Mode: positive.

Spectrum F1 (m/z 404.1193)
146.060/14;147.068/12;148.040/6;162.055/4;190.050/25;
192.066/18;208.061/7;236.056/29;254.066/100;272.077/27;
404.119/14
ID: Tentative composition C16H22NO11+. Eluted at 195 s.
Annotated peaks: m/z 146.060 C9H8NO+; m/z 147.068 C9H9NO+•; m/z 148.040 C8H6NO2+; m/z 162.055 C9H8NO2+; m/z 190.050 C10H8NO3+; m/z 192.066 C10H10NO3+; m/z 208.061 C10H10NO4+; m/z 236.056 C11H10NO5+; m/z 254.066 C11H12NO6+; m/z 272.077 C11H14NO7+; m/z 404.119 C16H22NO11+ precursor

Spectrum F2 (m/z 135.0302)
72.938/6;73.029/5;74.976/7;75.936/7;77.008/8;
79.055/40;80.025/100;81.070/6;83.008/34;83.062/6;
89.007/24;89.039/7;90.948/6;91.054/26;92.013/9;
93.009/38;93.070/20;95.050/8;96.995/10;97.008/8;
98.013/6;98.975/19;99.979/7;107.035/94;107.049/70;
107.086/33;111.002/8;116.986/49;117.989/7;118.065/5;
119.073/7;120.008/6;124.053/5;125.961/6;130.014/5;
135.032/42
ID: Tentative composition C5H3N4O+. This ion alone may not settle the call. Eluted at 195 s.

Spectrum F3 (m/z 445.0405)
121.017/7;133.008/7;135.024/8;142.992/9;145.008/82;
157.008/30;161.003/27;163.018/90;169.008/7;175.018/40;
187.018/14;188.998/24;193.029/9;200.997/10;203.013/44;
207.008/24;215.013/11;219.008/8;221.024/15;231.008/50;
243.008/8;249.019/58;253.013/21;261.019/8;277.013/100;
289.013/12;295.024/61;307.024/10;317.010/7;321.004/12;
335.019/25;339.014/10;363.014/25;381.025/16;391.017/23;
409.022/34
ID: Precursor loses CH2O2 + H2O to 381.025. Ranked ion formulas (unconfirmed): C12H19N2O12P2+ (score 0.51, explains 95%); C15H18NaO12S+ (score 0.48, explains 96%). The first would be C12H18N2O12P2 as [M+H]+. Under C12H19N2O12P2+: peaks explained: 381.025 C11H15N2O9P2+, 363.014 C11H13N2O8P2+, 339.014 C9H13N2O8P2+, 335.019 C10H13N2O7P2+, 321.004 C9H11N2O7P2+, 317.010 C10H11N2O6P2+, 307.024 C9H13N2O6P2+, 295.024 C8H13N2O6P2+, 289.013 C9H11N2O5P2+, 277.013 C8H11N2O5P2+, 261.019 C8H11N2O4P2+, 253.013 C6H11N2O5P2+, 249.019 C7H11N2O4P2+, 243.008 C8H9N2O3P2+, 231.008 C7H9N2O3P2+, 221.024 C6H11N2O3P2+, 219.008 C6H9N2O3P2+, 207.008 C5H9N2O3P2+. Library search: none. Eluted at 197 s.

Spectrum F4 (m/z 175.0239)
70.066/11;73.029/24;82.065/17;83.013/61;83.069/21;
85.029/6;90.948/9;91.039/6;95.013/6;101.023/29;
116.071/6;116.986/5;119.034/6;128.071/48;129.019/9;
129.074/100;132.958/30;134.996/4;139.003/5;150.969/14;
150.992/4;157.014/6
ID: Precursor loses C2H2O3 to 101.023. Low-mass fragments fit 157.014 C6H5O5+, 129.019 C5H5O4+, 101.023 C4H5O3+, 95.013 C5H3O2+, 85.029 C4H5O2+, 83.013 C4H3O2+, 73.029 C3H5O2+. Formula: undetermined. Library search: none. Eluted at 198 s.

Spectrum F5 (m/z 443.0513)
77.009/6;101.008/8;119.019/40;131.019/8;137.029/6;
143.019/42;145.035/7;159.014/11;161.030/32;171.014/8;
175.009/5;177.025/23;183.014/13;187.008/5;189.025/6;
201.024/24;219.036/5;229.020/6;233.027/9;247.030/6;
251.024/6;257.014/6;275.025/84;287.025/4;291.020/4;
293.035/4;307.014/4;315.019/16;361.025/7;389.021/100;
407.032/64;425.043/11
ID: Precursor loses 2 H2O to 407.032, 3 H2O to 389.021. Ranked ion formulas (unconfirmed): C18H14F3N2O6S+ (score 0.18, explains 93%). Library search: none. Eluted at 198 s.

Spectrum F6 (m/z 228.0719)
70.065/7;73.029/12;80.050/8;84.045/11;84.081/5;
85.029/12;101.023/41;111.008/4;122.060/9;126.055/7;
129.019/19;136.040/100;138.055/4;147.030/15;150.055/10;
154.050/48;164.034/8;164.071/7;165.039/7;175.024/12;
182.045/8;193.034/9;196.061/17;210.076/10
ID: Ion formula C6H14NO8+; adduct and structure open. A better scan would help confirm this. Eluted at 199 s.

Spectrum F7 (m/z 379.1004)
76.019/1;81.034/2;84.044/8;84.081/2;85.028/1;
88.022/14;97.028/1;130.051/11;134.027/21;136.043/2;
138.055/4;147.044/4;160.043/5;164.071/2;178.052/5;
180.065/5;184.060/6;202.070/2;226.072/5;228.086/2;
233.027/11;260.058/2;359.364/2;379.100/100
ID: Low-mass fragments fit 138.055 C7H8NO2+, 130.051 C5H8NO3+, 97.028 C5H5O2+, 85.028 C4H5O2+, 84.081 C5H10N+, 84.044 C4H6NO+, 81.034 C5H5O+. Commonly read as 84.044 (glutamate or glutamine fragment), though other structures fit. Formula: undetermined. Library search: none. Eluted at 200 s.

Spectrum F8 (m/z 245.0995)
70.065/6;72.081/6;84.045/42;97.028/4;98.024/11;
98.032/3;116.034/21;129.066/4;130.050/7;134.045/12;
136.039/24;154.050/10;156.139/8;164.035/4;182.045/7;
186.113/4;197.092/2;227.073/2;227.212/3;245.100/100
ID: Low-mass fragments fit 129.066 C5H9N2O2+, 98.024 C4H4NO2+, 84.045 C4H6NO+, 72.081 C4H10N+, 70.065 C4H8N+. Commonly read as 84.045 (glutamate or glutamine fragment), 70.065 (proline immonium), though other structures fit. Formula: undetermined. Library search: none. Eluted at 202 s.

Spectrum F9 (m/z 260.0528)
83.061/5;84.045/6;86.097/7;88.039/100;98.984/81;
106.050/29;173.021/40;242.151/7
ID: Likely glycero-3-phosphoserine, NC(COP(=O)(O)OCC(O)CO)C(=O)O (C6H14NO8P, [M+H]+). Likely class: Glycerophospholipids. Eluted at 202 s.
Annotated peaks: m/z 84.045 C4H6NO+; m/z 86.097 C5H12N+; m/z 88.039 C3H6NO2+; m/z 98.984 H4O4P+; m/z 106.050 C3H8NO3+; m/z 173.021 C3H10O6P+ loss of C3H5NO2
Candidates for C6H14NO8P [M+H]+, with the chance of each: glycero-3-phosphoserine, NC(COP(=O)(O)OCC(O)CO)C(=O)O: 74%; NC(COP(=O)(O)OC(CO)CO)C(=O)O: 5%; none of these: 21%

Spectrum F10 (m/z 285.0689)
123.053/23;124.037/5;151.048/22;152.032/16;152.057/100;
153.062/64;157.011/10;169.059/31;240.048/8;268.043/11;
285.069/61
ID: Tentative composition C9H14N2NaO7+. Eluted at 203 s.

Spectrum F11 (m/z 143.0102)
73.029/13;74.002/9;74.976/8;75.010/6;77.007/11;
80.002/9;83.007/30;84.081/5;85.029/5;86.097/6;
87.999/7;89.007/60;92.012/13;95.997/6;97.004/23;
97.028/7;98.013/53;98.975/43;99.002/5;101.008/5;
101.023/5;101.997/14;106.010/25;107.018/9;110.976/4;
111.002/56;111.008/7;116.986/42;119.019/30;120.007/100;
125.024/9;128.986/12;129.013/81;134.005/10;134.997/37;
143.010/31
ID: Tentative composition C7H4NaO2+. This ion alone may not settle the call. Much of the strong signal is not assigned to this ion. Eluted at 203 s.

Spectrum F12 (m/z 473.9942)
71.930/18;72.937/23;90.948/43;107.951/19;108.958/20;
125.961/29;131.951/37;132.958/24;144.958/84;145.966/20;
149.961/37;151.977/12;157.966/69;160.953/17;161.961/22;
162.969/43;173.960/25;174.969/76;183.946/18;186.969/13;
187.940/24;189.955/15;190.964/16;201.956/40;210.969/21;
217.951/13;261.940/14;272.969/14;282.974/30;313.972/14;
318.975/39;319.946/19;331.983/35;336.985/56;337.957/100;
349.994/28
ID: Reads as inorganic or metal-containing ion. Eluted at 206 s.

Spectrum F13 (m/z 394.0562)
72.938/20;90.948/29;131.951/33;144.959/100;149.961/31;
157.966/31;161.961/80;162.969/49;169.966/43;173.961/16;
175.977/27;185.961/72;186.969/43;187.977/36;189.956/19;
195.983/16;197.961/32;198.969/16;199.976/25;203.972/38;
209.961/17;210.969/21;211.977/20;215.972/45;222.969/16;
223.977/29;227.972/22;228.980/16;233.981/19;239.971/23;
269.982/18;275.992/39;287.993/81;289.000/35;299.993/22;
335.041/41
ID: Reads as inorganic or metal-containing ion. Eluted at 212 s.

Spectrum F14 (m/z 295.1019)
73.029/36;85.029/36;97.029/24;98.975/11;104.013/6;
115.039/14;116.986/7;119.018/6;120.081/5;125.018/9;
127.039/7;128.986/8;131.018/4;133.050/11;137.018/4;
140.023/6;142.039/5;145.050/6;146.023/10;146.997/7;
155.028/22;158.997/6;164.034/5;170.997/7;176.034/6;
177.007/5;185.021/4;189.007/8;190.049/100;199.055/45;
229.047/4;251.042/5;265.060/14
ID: Precursor loses C6H10O5 to 133.050, C6H12O6 to 115.039. Low-mass fragments fit 127.039 C6H7O3+, 115.039 C5H7O3+, 97.029 C5H5O2+, 85.029 C4H5O2+, 73.029 C3H5O2+. Formula: undetermined. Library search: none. Eluted at 213 s.

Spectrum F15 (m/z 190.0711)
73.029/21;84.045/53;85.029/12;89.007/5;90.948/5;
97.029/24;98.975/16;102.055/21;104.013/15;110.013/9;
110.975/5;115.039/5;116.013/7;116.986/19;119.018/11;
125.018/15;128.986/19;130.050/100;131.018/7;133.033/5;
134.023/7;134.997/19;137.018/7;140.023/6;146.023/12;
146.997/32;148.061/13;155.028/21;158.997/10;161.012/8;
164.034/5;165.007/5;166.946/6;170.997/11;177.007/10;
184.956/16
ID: Tentatively N-acetyl-dl-glutamic acid, CC(=O)NC(CCC(=O)O)C(=O)O (C7H11NO5, [M+H]+). Likely class: Carboxylic acids and derivatives. Eluted at 217 s.
Annotated peaks: m/z 73.029 C3H5O2+; m/z 84.045 C4H6NO+; m/z 85.029 C4H5O2+; m/z 97.029 C5H5O2+ loss of C2H7NO3; m/z 102.055 C4H8NO2+ loss of C3H4O3; m/z 115.039 C5H7O3+ loss of C2H5NO2; m/z 130.050 C5H8NO3+ loss of C2H4O2; m/z 148.061 C5H10NO4+ loss of C2H2O
Candidates for C7H11NO5 [M+H]+, with the chance of each: N-acetyl-dl-glutamic acid, CC(=O)NC(CCC(=O)O)C(=O)O: 59%; none of these: 41%

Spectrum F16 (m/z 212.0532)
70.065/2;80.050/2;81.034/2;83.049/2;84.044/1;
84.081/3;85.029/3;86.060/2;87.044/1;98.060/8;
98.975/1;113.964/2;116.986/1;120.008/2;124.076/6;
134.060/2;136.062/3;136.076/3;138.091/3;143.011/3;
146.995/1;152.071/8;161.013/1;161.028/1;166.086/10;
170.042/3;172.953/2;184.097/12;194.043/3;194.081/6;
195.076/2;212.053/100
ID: Ion formula C7H11NNaO5+; adduct and structure open. This ion alone may not settle the call. Eluted at 217 s.

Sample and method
Organism: Solanum lycopersicum
Acquired on: Q Exactive
Preparation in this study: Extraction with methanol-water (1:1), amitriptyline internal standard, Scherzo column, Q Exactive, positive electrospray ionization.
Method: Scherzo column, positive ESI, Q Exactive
Material: Seedling
Extract: methanol-water (1:1)
Time: 1 days post planting
Study: Tomato Endophyte Positive Mode
Keywords: Tomato, Endophyte
